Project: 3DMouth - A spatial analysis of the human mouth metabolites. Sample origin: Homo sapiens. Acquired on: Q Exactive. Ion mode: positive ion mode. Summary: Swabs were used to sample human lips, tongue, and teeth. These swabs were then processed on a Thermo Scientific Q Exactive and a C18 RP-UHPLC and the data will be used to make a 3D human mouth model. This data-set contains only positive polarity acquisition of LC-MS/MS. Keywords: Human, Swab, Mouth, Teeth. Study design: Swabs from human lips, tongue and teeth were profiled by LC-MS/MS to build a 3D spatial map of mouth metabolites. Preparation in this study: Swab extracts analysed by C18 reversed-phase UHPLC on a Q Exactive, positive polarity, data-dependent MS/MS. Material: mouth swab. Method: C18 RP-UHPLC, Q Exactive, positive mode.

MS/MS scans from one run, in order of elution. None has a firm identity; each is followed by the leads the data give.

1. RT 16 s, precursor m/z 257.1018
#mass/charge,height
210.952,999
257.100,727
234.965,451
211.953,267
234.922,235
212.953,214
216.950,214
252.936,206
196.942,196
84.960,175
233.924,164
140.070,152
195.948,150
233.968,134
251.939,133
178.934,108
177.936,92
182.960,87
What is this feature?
Best ion formula, uncertain: C10H18NaO6+. This ion alone may not settle the call. Much of the strong signal is not assigned to this ion.

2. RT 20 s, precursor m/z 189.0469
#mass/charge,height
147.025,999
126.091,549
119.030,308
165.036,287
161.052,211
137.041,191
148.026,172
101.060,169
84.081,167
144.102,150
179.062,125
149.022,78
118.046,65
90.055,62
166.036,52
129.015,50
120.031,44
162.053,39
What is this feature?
Precursor loses CO to 161.052. Low-mass fragments fit 90.055 C3H8NO2+.

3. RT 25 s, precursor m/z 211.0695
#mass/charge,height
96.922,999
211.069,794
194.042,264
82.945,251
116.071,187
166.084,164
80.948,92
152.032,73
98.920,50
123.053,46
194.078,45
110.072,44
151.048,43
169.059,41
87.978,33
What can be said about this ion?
Precursor loses NH3 to 194.042. Low-mass fragments fit 116.071 C5H10NO2+.
